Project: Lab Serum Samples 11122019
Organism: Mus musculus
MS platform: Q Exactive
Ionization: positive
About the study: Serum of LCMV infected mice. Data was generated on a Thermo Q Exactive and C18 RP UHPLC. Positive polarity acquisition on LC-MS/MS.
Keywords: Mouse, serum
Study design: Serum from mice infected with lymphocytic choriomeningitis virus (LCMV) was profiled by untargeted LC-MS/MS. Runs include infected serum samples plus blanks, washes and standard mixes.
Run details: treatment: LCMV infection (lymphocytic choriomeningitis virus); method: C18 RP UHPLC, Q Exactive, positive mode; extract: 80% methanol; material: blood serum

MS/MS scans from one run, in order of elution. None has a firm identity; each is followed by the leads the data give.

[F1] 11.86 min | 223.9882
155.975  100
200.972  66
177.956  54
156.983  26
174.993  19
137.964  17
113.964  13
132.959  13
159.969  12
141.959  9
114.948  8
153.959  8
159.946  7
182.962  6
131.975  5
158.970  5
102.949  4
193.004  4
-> Likely inorganic or metal-containing ion. (p = 0.80)

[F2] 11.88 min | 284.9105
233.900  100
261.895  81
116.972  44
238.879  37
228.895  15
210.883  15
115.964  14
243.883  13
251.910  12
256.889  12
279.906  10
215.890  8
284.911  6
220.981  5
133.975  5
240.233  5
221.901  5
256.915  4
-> Likely inorganic or metal-containing ion. (p = 0.80)

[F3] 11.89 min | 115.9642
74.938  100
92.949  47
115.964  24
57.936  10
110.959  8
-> Likely inorganic or metal-containing ion. (p = 0.80)

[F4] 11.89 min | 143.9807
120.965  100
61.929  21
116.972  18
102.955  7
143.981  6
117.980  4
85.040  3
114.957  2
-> Likely inorganic or metal-containing ion. (p = 0.80)

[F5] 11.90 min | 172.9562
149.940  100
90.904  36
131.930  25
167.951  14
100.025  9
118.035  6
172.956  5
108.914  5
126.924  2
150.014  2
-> Likely inorganic or metal-containing ion. (p = 0.80)

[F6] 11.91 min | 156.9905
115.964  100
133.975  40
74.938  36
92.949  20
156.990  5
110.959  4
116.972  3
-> Likely inorganic or metal-containing ion. (p = 0.80)

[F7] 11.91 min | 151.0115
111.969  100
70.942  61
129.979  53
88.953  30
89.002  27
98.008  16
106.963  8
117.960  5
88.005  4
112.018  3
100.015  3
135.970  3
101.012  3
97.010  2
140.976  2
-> Likely inorganic or metal-containing ion. (p = 0.80)

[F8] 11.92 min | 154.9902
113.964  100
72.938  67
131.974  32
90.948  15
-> Likely inorganic or metal-containing ion. (p = 0.80)

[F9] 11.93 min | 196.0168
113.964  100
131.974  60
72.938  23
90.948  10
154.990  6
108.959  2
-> Likely inorganic or metal-containing ion. (p = 0.80)

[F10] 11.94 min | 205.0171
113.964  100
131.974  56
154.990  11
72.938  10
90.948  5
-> Likely inorganic or metal-containing ion. (p = 0.80)

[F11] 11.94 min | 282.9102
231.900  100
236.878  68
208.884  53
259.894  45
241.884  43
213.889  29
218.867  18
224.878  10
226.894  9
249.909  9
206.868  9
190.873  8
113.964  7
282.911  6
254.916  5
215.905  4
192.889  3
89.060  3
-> Likely inorganic or metal-containing ion. (p = 0.80)

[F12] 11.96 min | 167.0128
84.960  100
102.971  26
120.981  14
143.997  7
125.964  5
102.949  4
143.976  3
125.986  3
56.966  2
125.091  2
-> Likely inorganic or metal-containing ion. (p = 0.80)

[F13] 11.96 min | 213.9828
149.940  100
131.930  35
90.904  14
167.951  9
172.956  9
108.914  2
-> Likely inorganic or metal-containing ion. (p = 0.80)

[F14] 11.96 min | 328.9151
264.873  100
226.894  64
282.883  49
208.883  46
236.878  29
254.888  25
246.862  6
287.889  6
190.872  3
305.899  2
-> Likely inorganic or metal-containing ion. (p = 0.80)

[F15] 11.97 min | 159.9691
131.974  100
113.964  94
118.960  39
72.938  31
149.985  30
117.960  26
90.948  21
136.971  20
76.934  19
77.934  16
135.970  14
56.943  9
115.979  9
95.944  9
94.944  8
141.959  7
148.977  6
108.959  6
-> Likely inorganic or metal-containing ion. (p = 0.80)

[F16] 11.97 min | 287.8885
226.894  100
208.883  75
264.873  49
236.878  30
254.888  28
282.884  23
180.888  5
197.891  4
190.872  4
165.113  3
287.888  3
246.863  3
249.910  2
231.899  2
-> Likely inorganic or metal-containing ion. (p = 0.80)

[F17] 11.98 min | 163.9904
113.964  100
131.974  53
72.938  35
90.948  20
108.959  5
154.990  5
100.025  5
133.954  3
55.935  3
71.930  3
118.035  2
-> Likely inorganic or metal-containing ion. (p = 0.80)

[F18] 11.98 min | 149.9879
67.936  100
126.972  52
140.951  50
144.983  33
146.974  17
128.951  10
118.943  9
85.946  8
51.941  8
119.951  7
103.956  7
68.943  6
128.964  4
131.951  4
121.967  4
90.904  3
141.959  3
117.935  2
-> Likely inorganic or metal-containing ion. (p = 0.80)

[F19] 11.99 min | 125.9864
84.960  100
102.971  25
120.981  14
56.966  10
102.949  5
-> Reads as calcium adduct ion (CaC3H4NO2+). (p = 0.65)

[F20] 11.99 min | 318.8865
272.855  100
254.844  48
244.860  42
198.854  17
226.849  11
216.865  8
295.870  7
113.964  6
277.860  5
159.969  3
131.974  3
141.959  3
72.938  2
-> Likely inorganic or metal-containing ion. (p = 0.80)

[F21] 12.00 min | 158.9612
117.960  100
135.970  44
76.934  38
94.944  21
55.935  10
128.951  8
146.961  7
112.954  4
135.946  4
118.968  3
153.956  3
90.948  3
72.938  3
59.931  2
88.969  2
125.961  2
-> Likely inorganic or metal-containing ion. (p = 0.80)

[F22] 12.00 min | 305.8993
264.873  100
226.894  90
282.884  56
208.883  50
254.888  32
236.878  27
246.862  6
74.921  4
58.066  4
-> Likely inorganic or metal-containing ion. (p = 0.80)

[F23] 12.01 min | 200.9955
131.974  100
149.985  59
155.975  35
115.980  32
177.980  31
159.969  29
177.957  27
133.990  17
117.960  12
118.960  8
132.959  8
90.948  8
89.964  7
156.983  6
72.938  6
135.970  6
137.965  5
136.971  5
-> Likely inorganic or metal-containing ion. (p = 0.80)

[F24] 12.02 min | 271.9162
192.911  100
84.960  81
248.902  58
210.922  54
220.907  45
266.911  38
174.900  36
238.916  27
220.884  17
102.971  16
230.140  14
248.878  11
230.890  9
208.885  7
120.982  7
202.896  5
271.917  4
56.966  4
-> Likely inorganic or metal-containing ion. (p = 0.80)

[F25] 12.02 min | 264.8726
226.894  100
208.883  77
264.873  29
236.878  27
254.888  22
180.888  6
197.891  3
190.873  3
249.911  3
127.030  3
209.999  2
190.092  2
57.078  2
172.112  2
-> Likely inorganic or metal-containing ion. (p = 0.80)
